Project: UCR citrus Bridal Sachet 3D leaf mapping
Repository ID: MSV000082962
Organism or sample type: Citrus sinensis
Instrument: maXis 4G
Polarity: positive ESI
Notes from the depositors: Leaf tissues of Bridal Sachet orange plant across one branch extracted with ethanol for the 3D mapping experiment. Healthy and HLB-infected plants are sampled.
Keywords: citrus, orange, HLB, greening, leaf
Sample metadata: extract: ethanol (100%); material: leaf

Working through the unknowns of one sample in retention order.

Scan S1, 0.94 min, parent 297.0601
# Weak [below 10%]
270.943 266.989 259.877 246.958 229.040 201.045 88.040
# Medium [10-50%]
297.061 [C13H13O8+ (precursor)] 277.292 272.879 268.956 220.025 144.993 127.883 123.042 [C7H7O2+ loss of C6H6O6] 119.085 [C9H11+ loss of C4H2O8] 106.032
# Strong [above 50% of base peak]
105.034 [C7H5O+ loss of C6H8O7]
ID: C13H13O8+; most likely C13H12O8 as [M+H]+. No structure assigned. This scan alone may not settle the call. (p = 0.72).
Possible structures for C13H12O8 [M+H]+ (probability): 8% 2-(2-benzoyloxy-2-oxoethyl)-2-hydroxybutanedioic acid, O=C(O)CC(O)(CC(=O)OC(=O)c1ccccc1)C(=O)O; 5% 2-benzoyloxypropane-1,2,3-tricarboxylic acid, O=C(O)CC(CC(=O)O)(OC(=O)c1ccccc1)C(=O)O; 87% something else

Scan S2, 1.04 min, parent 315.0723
# Weak [below 10%]
298.050 294.013 285.006 269.069 251.055 [C12H11O6+ loss of CH2O2 + H2O] 251.005 248.984 243.867 200.947 180.057 177.051 169.089 166.040 165.042 149.976 149.065 148.051 131.053 124.042 123.040 122.025 106.854 101.019
# Medium [10-50%]
297.061 [C13H13O8+ loss of H2O] 279.055 220.006 106.037
# Strong [above 50% of base peak]
105.033 [C7H5O+]
ID: Ion formula probably C13H15O9+. This scan alone may not settle the call. (p = 0.79)

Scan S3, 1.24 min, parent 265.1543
# Weak [below 10%]
248.136 248.093 203.052 178.074 178.049 166.934 149.057 146.031 144.999 143.117 [C7H15N2O+ loss of C7H6O2] 117.032 [C8H5O+ loss of C6H16N2O2]
# Medium [10-50%]
105.032 [C7H5O+ loss of C7H16N2O2]
# Strong [above 50% of base peak]
265.153 [C14H21N2O3+ (precursor)] 177.053 [C10H9O3+ loss of C4H12N2]
ID: C14H21N2O3+; most likely C14H20N2O3 as [M+H]+. No structure assigned. (p = 0.83).
Possible structures for C14H20N2O3 [M+H]+ (probability): 17% Feruloylputrescine, COc1cc(C=CC(=O)NCCCCN)ccc1O; 13% COc1ccc(C=CC(=O)NCCCCN)cc1O; 70% something else

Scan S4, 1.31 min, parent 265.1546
# Weak [below 10%]
248.127 149.061 [C9H9O2+ loss of C5H12N2O] 146.031 134.038 89.109
# Medium [10-50%]
178.059 145.028 [C9H5O2+ loss of C5H16N2O]
# Strong [above 50% of base peak]
265.154 [C14H21N2O3+ (precursor)] 177.054 [C10H9O3+ loss of C4H12N2]
ID: Tentatively Feruloylputrescine, COc1cc(C=CC(=O)NCCCCN)ccc1O or a related isomer (C14H20N2O3, [M+H]+). This scan alone may not settle the call. (p = 0.54).
Possible structures for C14H20N2O3 [M+H]+ (probability): 34% Feruloylputrescine, COc1cc(C=CC(=O)NCCCCN)ccc1O; 5% COc1ccc(C=CC(=O)NCCCCN)cc1O; 61% something else

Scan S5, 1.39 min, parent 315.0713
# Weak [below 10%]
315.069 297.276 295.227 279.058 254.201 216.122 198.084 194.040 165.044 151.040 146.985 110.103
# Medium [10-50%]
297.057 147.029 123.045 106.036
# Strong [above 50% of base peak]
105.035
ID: Ion formula C13H15O9+; adduct and structure open. This ion alone may not settle the call.

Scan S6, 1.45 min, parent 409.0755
# Weak [below 10%]
386.993 369.019 366.121 335.098 261.983 245.194 218.074 200.105 178.054 162.048 146.035
# Medium [10-50%]
407.142 351.158 341.022 325.985 317.010 299.075 234.030 233.023 229.096 215.021 199.034 [C10H8NaO3+] 177.052 160.075 152.074 145.039 105.034 [C7H5O+]
# Strong [above 50% of base peak]
409.075 [C16H18NaO11+ (precursor)]
ID: [M+Na]+ of C16H18O11, probably O-Feruloylgalactaric acid, COc1cc(C=CC(=O)OC(C(=O)O)C(O)C(O)C(O)C(=O)O)ccc1O. Class: Organooxygen compounds. This scan alone may not settle the call. (p = 0.80).
Possible structures for C16H18O11 [M+Na]+ (probability): 80% O-Feruloylgalactaric acid, COc1cc(C=CC(=O)OC(C(=O)O)C(O)C(O)C(O)C(=O)O)ccc1O; 20% something else

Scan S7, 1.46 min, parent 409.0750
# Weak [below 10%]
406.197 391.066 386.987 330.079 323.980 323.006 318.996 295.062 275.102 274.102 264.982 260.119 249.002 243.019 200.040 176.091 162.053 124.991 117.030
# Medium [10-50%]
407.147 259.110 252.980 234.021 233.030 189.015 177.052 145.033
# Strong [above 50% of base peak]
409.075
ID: Ion formula C16H18NaO11+; adduct and structure open. This scan alone may not settle the call.

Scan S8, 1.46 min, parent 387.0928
# Weak [below 10%]
277.030 227.152 194.060 153.050 149.055 146.031 117.033 [C8H5O+]
# Medium [10-50%]
178.058 145.028 [C9H5O2+]
# Strong [above 50% of base peak]
177.055 [C10H9O3+]
ID: C16H19O11+; most likely C16H18O11 as [M+H]+. No structure assigned. This scan alone may not settle the call. (p = 0.92).
Possible structures for C16H18O11 [M+H]+ (probability): 26% O-Feruloylgalactaric acid, COc1cc(C=CC(=O)OC(C(=O)O)C(O)C(O)C(O)C(=O)O)ccc1O; 74% something else

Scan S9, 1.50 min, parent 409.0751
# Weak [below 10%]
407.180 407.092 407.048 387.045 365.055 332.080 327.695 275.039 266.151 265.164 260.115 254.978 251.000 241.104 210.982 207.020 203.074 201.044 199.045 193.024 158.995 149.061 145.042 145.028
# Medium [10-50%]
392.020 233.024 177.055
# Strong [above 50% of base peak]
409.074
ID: Ion formula probably C16H18NaO11+. This scan alone may not settle the call.

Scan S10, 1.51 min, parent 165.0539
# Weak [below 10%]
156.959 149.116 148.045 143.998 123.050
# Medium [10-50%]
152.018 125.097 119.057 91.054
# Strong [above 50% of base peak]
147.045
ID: Ion formula C9H9O3+; adduct and structure open. This scan alone may not settle the call.

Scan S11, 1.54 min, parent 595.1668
# Medium [10-50%]
577.162 559.147 [C27H27O13+ loss of 2 H2O] 511.127 481.128 [C22H25O12+ loss of C5H6O3] 475.132 458.115 457.107 [C23H21O10+ loss of C4H10O5] 449.117 449.085 [C24H17O9+ loss of C3H14O6] 439.103 [C16H23O14+ loss of C11H8O] 427.103 405.097 403.076 397.185 379.083 [C14H19O12+] 363.079 [C10H19O14+] 356.190 325.069 [C18H13O6+] 295.058 [C17H11O5+] 283.097 [C17H15O4+] 283.070 177.054 [C10H9O3+] 157.098 145.024 121.028 [C7H5O2+] 117.032 [C8H5O+] 85.029 [C4H5O2+]
# Strong [above 50% of base peak]
287.054 [C15H11O6+]
ID: Ion formula probably C27H31O15+. Class: Flavonoids. (p = 0.84)

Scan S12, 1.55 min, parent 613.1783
# Weak [below 10%]
593.148 579.168 543.142 523.133 433.093 395.070 375.065 303.045 261.043 [C6H13O11+] 86.100
# Medium [10-50%]
611.165 578.156 560.155 559.150 541.142 499.120 [C25H23O11+ loss of C2H10O5] 493.136 [C23H25O12+ loss of C4H8O4] 477.125 [C19H25O14+ loss of C8H8O2] 476.128 457.111 441.103 [C19H21O12+ loss of C8H12O4] 339.070 [C15H15O9+] 229.049 [C13H9O4+] 219.032 [C4H11O10+] 177.056
# Strong [above 50% of base peak]
595.170 577.157 [C27H29O14+ loss of 2 H2O] 475.124
ID: Ion formula probably C27H33O16+. (p = 0.56)

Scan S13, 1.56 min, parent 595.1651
# Medium [10-50%]
577.167 525.127 [C23H25O14+ loss of C4H6O] 513.624 457.110 [C23H21O10+ loss of C4H10O5] 449.103 [C21H21O11+ loss of C6H10O4] 445.103 439.098 403.010 [C14H11O14+ loss of C13H20O] 399.185 381.048 355.086 [C12H19O12+] 343.077 [C18H15O7+] 337.075 [C12H17O11+] 325.081 319.060 [C19H11O5+] 310.072 288.058 284.065 283.085 262.034 255.070 [C8H15O9+] 248.064 195.030 177.053 [C10H9O3+] 175.045 105.035
# Strong [above 50% of base peak]
595.168 [C27H31O15+ (precursor)] 287.052 [C15H11O6+]
ID: Ion formula probably C27H31O15+. (p = 0.84)

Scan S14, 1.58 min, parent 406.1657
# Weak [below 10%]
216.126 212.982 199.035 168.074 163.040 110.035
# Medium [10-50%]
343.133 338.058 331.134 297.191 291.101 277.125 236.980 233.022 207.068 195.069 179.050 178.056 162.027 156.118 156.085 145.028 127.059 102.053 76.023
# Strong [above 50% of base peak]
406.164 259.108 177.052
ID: Ion formula probably C24H24NO5+. This scan alone may not settle the call. Some main peaks are unassigned, so the spectrum may be mixed.

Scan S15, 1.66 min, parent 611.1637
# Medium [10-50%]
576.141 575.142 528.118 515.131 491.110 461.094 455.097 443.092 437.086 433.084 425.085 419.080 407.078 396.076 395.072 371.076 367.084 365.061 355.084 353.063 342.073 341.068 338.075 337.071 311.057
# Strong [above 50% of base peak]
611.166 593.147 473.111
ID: Neutral losses: H2O to 593.147, 2 H2O to 575.142. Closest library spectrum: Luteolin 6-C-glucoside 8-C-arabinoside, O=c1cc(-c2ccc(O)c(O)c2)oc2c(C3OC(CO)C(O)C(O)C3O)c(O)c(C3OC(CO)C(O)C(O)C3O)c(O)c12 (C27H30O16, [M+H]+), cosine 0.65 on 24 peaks; too weak to name it.
